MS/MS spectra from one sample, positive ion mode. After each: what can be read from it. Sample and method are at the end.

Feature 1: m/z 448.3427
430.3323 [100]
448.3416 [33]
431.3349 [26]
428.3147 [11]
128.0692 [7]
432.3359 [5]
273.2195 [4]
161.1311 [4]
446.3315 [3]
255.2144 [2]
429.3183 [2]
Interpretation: Ion formula C27H46NO4+; adduct and structure open. This scan alone may not settle the call. (p = 0.93). Eluted at 2.9 min.
Peak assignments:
- 273.2195 = C19H29O+
- 430.3323 = C27H44NO3+ (H2O lost)
- 448.3416 = precursor

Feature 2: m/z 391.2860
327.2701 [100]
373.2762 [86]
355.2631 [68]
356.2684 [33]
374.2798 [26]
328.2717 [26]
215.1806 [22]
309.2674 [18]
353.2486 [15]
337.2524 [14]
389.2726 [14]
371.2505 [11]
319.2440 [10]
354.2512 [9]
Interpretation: Ion formula C24H39O4+; adduct and structure open. This scan alone may not settle the call. (p = 0.97). Eluted at 3.6 min.
Peak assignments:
- 215.1806 = C16H23+
- 327.2701 = C23H35O+ (CH2O2 + H2O lost)
- 337.2524 = C24H33O+ (3 H2O lost)
- 355.2631 = C24H35O2+ (2 H2O lost)

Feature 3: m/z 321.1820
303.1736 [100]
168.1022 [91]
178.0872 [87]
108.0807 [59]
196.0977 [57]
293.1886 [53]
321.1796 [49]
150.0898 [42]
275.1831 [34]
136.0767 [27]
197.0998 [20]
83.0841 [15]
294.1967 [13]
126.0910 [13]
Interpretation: Ion formula C17H25N2O4+; adduct and structure open. This scan alone may not settle the call. Eluted at 2.8 min.

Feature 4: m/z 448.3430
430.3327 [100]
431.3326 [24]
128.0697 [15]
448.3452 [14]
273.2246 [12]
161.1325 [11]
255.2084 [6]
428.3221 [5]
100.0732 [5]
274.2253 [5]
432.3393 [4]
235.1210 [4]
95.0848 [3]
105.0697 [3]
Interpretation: Ion formula C27H46NO4+; adduct and structure open. Likely class: Steroids and steroid derivatives. This scan alone may not settle the call. (p = 0.98). Eluted at 2.8 min.
Peak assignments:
- 128.0697 = C6H10NO2+
- 161.1325 = C12H17+
- 430.3327 = C27H44NO3+ (H2O lost)
- 448.3452 = precursor

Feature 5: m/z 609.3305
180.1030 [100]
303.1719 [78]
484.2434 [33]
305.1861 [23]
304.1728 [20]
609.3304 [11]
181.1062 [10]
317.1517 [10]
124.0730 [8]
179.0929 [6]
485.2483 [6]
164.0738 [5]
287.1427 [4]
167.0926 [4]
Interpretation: C33H45N4O7+; most likely C33H44N4O7 as [M+H]+. No structure assigned. Likely class: Tetrapyrroles and derivatives. This scan alone may not settle the call. (p = 0.80). Eluted at 3.0 min.
Chance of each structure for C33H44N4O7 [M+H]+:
- CCC1=C(C)C(Cc2[nH]c(Cc3[nH]c(CC4NC(=O)C(C)=C4CCO)c(C)c3CCC(=O)O)c(CCC(=O)O)c2C)NC1=O (22%)
- CC=C1C(=O)NC(Cc2[nH]c(Cc3[nH]c(=CC4NC(=O)C(C)C4CC)c(=CO)c3CCC(=O)O)c(CCC(=O)O)c2C)C1C (3%)
- CCC1C(=O)NC(Cc2[nH]c(Cc3[nH]c(C=C4NC(=O)C(C)C4CC)c(C)c3CCC(=O)O)c(CCC(=O)O)c2C)C1=CO (3%)
- something else (72%)
Peak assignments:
- 179.0929 = C8H11N4O+
- 305.1861 = C17H25N2O3+
- 484.2434 = C26H34N3O6+
- 609.3304 = precursor

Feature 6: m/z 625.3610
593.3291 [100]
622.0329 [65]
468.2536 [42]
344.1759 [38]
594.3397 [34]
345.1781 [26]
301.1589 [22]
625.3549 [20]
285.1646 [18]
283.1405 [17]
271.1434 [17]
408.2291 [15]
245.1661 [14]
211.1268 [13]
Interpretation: C34H49N4O7+; most likely C34H48N4O7 as [M+H]+. No structure assigned. This scan alone may not settle the call. (p = 0.86). Eluted at 2.9 min.
Peak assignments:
- 245.1661 = C15H21N2O+
- 271.1434 = C16H19N2O2+
- 283.1405 = C12H19N4O4+
- 301.1589 = C22H21O+
- 344.1759 = C22H22N3O+
- 408.2291 = C24H30N3O3+
- 468.2536 = C31H34NO3+
- 593.3291 = C33H45N4O6+ (CH4O lost)
- 594.3397 = C33H46N4O6+•
- 625.3549 = precursor

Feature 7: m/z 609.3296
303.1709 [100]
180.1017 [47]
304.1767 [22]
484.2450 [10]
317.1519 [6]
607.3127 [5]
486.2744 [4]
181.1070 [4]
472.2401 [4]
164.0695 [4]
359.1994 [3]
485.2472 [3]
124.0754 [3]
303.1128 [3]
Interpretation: C33H45N4O7+; most likely C33H44N4O7 as [M+H]+. No structure assigned. Likely class: Tetrapyrroles and derivatives. This scan alone may not settle the call. (p = 0.81). Eluted at 3.0 min.
Chance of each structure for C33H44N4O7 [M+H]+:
- CCC1=C(C)C(Cc2[nH]c(Cc3[nH]c(CC4NC(=O)C(C)=C4CCO)c(C)c3CCC(=O)O)c(CCC(=O)O)c2C)NC1=O (25%)
- CC=C1C(=O)NC(Cc2[nH]c(Cc3[nH]c(=CC4NC(=O)C(C)C4CC)c(=CO)c3CCC(=O)O)c(CCC(=O)O)c2C)C1C (3%)
- CCC1C(=O)NC(Cc2[nH]c(Cc3[nH]c(C=C4NC(=O)C(C)C4CC)c(C)c3CCC(=O)O)c(CCC(=O)O)c2C)C1=CO (3%)
- something else (69%)
Peak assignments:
- 180.1017 = C10H14NO2+
- 303.1709 = C17H23N2O3+
- 486.2744 = C30H36N3O3+

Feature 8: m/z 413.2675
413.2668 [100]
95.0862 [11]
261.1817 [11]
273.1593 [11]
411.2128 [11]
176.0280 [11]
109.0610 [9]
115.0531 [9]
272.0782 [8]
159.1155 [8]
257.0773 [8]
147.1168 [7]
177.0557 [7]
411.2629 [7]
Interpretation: Ion formula C24H38NaO4+; adduct and structure open. This ion alone may not settle the call. Eluted at 3.6 min.

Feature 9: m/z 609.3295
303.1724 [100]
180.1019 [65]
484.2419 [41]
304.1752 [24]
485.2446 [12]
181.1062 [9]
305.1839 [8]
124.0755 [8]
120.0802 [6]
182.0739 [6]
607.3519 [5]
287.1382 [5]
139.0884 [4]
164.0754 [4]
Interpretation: C33H45N4O7+; most likely C33H44N4O7 as [M+H]+. No structure assigned. Likely class: Tetrapyrroles and derivatives. This scan alone may not settle the call. (p = 0.81). Eluted at 3.0 min.
Chance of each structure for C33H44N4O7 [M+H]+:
- CCC1=C(C)C(Cc2[nH]c(Cc3[nH]c(CC4NC(=O)C(C)=C4CCO)c(C)c3CCC(=O)O)c(CCC(=O)O)c2C)NC1=O (25%)
- CC=C1C(=O)NC(Cc2[nH]c(Cc3[nH]c(=CC4NC(=O)C(C)C4CC)c(=CO)c3CCC(=O)O)c(CCC(=O)O)c2C)C1C (3%)
- CCC1C(=O)NC(Cc2[nH]c(Cc3[nH]c(C=C4NC(=O)C(C)C4CC)c(C)c3CCC(=O)O)c(CCC(=O)O)c2C)C1=CO (3%)
- something else (69%)
Peak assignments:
- 120.0802 = C8H10N+
- 124.0755 = C7H10NO+
- 180.1019 = C10H14NO2+
- 287.1382 = C16H19N2O3+
- 305.1839 = C17H25N2O3+
- 484.2419 = C26H34N3O6+

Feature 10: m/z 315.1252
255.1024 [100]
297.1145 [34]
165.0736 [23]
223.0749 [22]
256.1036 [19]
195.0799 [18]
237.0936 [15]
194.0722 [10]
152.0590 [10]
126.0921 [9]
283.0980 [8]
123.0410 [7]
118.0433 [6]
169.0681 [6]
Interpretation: Ion formula probably C18H19O5+. This scan alone may not settle the call. (p = 0.83). Eluted at 2.7 min.
Chance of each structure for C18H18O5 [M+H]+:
- Cc1oc2c(C)c3oc(=O)c(CCC(=O)O)c(C)c3cc2c1C (10%)
- something else (90%)
Peak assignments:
- 194.0722 = C14H10O+•
- 195.0799 = C14H11O+
- 223.0749 = C15H11O2+ (C3H8O3 lost)
- 255.1024 = C16H15O3+ (C2H4O2 lost)
- 283.0980 = C17H15O4+ (CH4O lost)

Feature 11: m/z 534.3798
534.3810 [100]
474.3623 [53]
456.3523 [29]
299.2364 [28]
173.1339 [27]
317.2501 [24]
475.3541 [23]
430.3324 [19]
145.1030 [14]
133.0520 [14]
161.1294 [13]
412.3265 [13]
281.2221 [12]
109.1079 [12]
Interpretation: Ion formula probably C31H52NO6+. This scan alone may not settle the call. Eluted at 3.1 min.

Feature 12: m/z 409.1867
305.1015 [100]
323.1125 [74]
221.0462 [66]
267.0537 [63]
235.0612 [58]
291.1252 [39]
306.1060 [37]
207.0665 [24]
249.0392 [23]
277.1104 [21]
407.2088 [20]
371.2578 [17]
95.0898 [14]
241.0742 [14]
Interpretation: Candidate ion formulas, none certain: C22H25N4O4+ (76% of fragment height). Eluted at 3.2 min.

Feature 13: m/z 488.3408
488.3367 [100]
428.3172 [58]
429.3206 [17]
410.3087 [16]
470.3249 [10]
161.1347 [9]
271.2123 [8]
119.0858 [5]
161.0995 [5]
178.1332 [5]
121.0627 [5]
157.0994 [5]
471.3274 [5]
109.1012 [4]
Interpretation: C29H46NO5+; most likely C29H45NO5 as [M+H]+. No structure assigned. Likely class: Steroids and steroid derivatives. This scan alone may not settle the call. (p = 0.90). Eluted at 3.2 min.
Peak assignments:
- 109.1012 = C8H13+
- 119.0858 = C9H11+
- 428.3172 = C27H42NO3+ (C2H4O2 lost)
- 470.3249 = C29H44NO4+ (H2O lost)
- 488.3367 = precursor

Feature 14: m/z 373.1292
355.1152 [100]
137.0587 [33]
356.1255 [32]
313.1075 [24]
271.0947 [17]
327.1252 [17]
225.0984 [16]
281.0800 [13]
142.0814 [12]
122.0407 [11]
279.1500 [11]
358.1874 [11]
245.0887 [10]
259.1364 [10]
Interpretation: Ion formula probably C20H21O7+. (p = 0.54). Eluted at 2.8 min.
Peak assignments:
- 137.0587 = C8H9O2+
- 271.0947 = C16H15O4+
- 281.0800 = C17H13O4+ (C3H8O3 lost)
- 313.1075 = C18H17O5+ (C2H4O2 lost)
- 355.1152 = C20H19O6+ (H2O lost)
- 356.1255 = C20H20O6+•

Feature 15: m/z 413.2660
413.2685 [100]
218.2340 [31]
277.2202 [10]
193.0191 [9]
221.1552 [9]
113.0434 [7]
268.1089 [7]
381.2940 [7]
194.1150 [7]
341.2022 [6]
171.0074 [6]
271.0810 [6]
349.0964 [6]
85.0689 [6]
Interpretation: Ion formula probably C24H38NaO4+. This scan alone may not settle the call. Eluted at 3.7 min.

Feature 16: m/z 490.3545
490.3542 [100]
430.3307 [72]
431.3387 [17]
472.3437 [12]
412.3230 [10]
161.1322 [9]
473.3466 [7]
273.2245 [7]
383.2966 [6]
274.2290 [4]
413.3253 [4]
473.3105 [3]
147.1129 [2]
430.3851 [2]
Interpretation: C29H48NO5+; most likely C29H47NO5 as [M+H]+. No structure assigned. Likely class: Steroids and steroid derivatives. (p = 0.90). Eluted at 3.1 min.
Chance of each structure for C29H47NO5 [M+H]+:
- CC(=O)OC1CC(CO)CNC12OC1CC3C4CCC5CC(O)CCC5(C)C4CCC3(C)C1C2C (in silico) (15%)
- CC(=O)OC1CCC2(C)C(CCC3C2CCC2(C)C3CC3OC4(NCC(CO)CC4O)C(C)C32)C1 (in silico) (3%)
- something else (82%)
Peak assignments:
- 161.1322 = C12H17+
- 383.2966 = C26H39O2+
- 412.3230 = C27H42NO2+ (C2H6O3 lost)
- 430.3307 = C27H44NO3+ (C2H4O2 lost)
- 431.3387 = C27H45NO3+•
- 472.3437 = C29H46NO4+ (H2O lost)
- 490.3542 = precursor

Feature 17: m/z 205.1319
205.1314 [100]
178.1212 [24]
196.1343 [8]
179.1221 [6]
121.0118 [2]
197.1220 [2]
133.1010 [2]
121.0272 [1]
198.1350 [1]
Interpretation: Ion formula probably C10H18N2NaO+. This scan alone may not settle the call. (p = 0.89). Eluted at 2.8 min.
Peak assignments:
- 133.1010 = C10H13+ (H5N2NaO lost)
- 178.1212 = C9H17NNaO+ (HCN lost)
- 205.1314 = precursor

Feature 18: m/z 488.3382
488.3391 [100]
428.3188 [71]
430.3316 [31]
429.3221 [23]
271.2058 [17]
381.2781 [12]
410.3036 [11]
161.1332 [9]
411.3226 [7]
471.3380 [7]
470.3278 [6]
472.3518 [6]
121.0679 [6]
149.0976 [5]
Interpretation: C29H46NO5+; most likely C29H45NO5 as [M+H]+. No structure assigned. Eluted at 3.3 min.

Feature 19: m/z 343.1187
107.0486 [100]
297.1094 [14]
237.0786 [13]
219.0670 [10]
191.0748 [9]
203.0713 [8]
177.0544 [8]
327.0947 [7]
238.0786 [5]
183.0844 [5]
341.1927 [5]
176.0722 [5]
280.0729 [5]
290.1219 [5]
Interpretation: C19H19O6+; most likely C19H18O6 as [M+H]+. No structure assigned. (p = 0.74). Eluted at 2.7 min.
Peak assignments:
- 107.0486 = C7H7O+
- 177.0544 = C10H9O3+
- 203.0713 = C12H11O3+

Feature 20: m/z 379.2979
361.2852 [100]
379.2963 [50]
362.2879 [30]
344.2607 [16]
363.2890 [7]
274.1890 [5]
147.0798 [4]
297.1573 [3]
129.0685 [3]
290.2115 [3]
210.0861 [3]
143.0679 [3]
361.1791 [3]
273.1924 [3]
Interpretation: Ion formula probably C22H39N2O3+. This scan alone may not settle the call. (p = 0.71). Eluted at 3.2 min.
Peak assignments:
- 147.0798 = C10H11O+
- 361.2852 = C22H37N2O2+ (H2O lost)
- 379.2963 = precursor

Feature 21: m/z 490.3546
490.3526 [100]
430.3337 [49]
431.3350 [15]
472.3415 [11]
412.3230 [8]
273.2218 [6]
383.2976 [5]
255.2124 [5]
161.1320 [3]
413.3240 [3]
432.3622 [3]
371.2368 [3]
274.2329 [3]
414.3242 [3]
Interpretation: C29H48NO5+; most likely C29H47NO5 as [M+H]+. No structure assigned. Likely class: Steroids and steroid derivatives. (p = 0.88). Eluted at 3.4 min.
Chance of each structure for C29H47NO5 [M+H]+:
- CC(=O)OC1CC(CO)CNC12OC1CC3C4CCC5CC(O)CCC5(C)C4CCC3(C)C1C2C (in silico) (15%)
- CC(=O)OC1CCC2(C)C(CCC3C2CCC2(C)C3CC3OC4(NCC(CO)CC4O)C(C)C32)C1 (in silico) (3%)
- something else (82%)
Peak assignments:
- 161.1320 = C12H17+
- 273.2218 = C19H29O+
- 412.3230 = C27H42NO2+ (C2H6O3 lost)
- 430.3337 = C27H44NO3+ (C2H4O2 lost)
- 472.3415 = C29H46NO4+ (H2O lost)
- 490.3526 = precursor

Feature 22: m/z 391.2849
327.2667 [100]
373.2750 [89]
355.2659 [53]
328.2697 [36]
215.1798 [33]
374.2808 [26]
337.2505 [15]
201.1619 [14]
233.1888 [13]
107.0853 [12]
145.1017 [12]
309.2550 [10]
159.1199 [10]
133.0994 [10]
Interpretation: [M+H]+ of C24H38O4; a weak lead is 12-Ketolithocholic acid, CC(CCC(=O)O)C1CCC2C3CCC4CC(O)CCC4(C)C3CC(=O)C12C or something close to it. Likely class: Steroids and steroid derivatives. (p = 0.51). Eluted at 3.6 min.
Chance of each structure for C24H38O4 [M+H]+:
- 12-Ketolithocholic acid, CC(CCC(=O)O)C1CCC2C3CCC4CC(O)CCC4(C)C3CC(=O)C12C (12%)
- 3beta-Hydroxy-11-oxo-5beta-cholan-24-oic Acid, CC(CCC(=O)O)C1CCC2C3CCC4CC(O)CCC4(C)C3C(=O)CC12C (8%)
- CC(CCC(=O)O)C1CCC2C3CCC4CCCCC4(C)C3C(=O)C(O)C12C (4%)
- 3a,7k-chenodeoxy-cholic-acid, CC(CCC(=O)O)C1CCC2C3C(=O)CC4CC(O)CCC4(C)C3CCC12C (4%)
- something else (72%)
Peak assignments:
- 107.0853 = C8H11+
- 145.1017 = C11H13+
- 215.1798 = C16H23+
- 233.1888 = C16H25O+
- 327.2667 = C23H35O+ (CH2O2 + H2O lost)
- 337.2505 = C24H33O+ (3 H2O lost)
- 373.2750 = C24H37O3+ (H2O lost)

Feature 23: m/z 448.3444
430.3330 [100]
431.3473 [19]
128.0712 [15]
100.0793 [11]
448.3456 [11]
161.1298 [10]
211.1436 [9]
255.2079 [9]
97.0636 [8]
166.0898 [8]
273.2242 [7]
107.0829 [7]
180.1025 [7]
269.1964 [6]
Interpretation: Ion formula probably C27H46NO4+. Likely class: Steroids and steroid derivatives. (p = 0.59). Eluted at 2.8 min.
Peak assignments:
- 97.0636 = C6H9O+
- 128.0712 = C6H10NO2+
- 180.1025 = C10H14NO2+
- 430.3330 = C27H44NO3+ (H2O lost)
- 448.3456 = precursor

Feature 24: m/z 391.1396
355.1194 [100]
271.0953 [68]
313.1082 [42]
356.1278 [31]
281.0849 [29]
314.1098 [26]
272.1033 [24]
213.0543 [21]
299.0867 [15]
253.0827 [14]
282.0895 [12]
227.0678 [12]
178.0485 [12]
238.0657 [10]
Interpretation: Ion formula probably C20H23O8+. (p = 0.60). Eluted at 2.8 min.
Peak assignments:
- 213.0543 = C13H9O3+
- 271.0953 = C16H15O4+
- 272.1033 = C16H16O4+•
- 313.1082 = C18H17O5+ (C2H6O3 lost)
- 355.1194 = C20H19O6+ (2 H2O lost)

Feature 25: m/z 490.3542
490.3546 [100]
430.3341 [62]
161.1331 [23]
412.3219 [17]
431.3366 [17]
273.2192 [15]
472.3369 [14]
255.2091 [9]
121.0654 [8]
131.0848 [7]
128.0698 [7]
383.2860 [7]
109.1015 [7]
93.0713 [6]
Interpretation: C29H48NO5+; most likely C29H47NO5 as [M+H]+. No structure assigned. Likely class: Steroids and steroid derivatives. (p = 0.88). Eluted at 3.1 min.
Chance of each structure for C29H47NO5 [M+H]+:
- CC(=O)OC1CC(CO)CNC12OC1CC3C4CCC5CC(O)CCC5(C)C4CCC3(C)C1C2C (in silico) (14%)
- CC(=O)OC1CCC2(C)C(CCC3C2CCC2(C)C3CC3OC4(NCC(CO)CC4O)C(C)C32)C1 (in silico) (7%)
- CC(=O)OC1CC2C3CCC4C(=O)C(O)CCC4(C)C3CCC2(C)C1C(C)C1NCC(C)CC1O (3%)
- something else (76%)
Peak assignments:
- 109.1015 = C8H13+
- 121.0654 = C8H9O+
- 128.0698 = C6H10NO2+
- 131.0848 = C10H11+
- 161.1331 = C12H17+
- 255.2091 = C19H27+
- 273.2192 = C19H29O+
- 412.3219 = C27H42NO2+ (C2H6O3 lost)
- 430.3341 = C27H44NO3+ (C2H4O2 lost)
- 490.3546 = precursor

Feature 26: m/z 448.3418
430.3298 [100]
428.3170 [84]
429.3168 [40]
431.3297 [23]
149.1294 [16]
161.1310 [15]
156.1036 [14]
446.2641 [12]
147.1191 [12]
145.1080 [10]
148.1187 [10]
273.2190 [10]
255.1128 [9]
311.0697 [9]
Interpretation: Ion formula C27H46NO4+; adduct and structure open. Eluted at 3.0 min.

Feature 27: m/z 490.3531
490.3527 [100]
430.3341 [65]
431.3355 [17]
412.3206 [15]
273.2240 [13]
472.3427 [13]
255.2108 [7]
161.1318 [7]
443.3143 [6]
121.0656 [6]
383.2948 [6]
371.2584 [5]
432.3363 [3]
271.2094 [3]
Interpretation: C29H48NO5+; most likely C29H47NO5 as [M+H]+. No structure assigned. Likely class: Steroids and steroid derivatives. (p = 0.90). Eluted at 3.1 min.
Chance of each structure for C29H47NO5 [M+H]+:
- CC(=O)OC1CC(CO)CNC12OC1CC3C4CCC5CC(O)CCC5(C)C4CCC3(C)C1C2C (in silico) (15%)
- CC(=O)OC1CCC2(C)C(CCC3C2CCC2(C)C3CC3OC4(NCC(CO)CC4O)C(C)C32)C1 (in silico) (3%)
- something else (82%)
Peak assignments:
- 121.0656 = C8H9O+
- 161.1318 = C12H17+
- 255.2108 = C19H27+
- 371.2584 = C24H35O3+
- 383.2948 = C26H39O2+
- 412.3206 = C27H42NO2+ (C2H6O3 lost)
- 430.3341 = C27H44NO3+ (C2H4O2 lost)
- 443.3143 = C28H43O4+ (CH5NO lost)
- 472.3427 = C29H46NO4+ (H2O lost)
- 490.3527 = precursor

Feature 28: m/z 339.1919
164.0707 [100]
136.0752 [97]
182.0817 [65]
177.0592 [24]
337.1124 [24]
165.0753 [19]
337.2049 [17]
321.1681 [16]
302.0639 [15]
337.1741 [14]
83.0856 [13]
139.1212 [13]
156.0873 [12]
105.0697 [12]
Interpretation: Ion formula probably C17H27N2O5+. This scan alone may not settle the call. (p = 0.72). Eluted at 2.7 min.
Peak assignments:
- 83.0856 = C6H11+
- 105.0697 = C8H9+
- 136.0752 = C8H10NO+
- 164.0707 = C9H10NO2+
- 182.0817 = C9H12NO3+

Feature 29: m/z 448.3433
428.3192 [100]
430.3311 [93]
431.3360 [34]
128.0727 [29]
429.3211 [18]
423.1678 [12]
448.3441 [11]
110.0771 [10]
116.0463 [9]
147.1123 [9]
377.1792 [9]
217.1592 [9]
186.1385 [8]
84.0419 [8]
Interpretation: Ion formula C27H46NO4+; adduct and structure open. Eluted at 2.9 min.
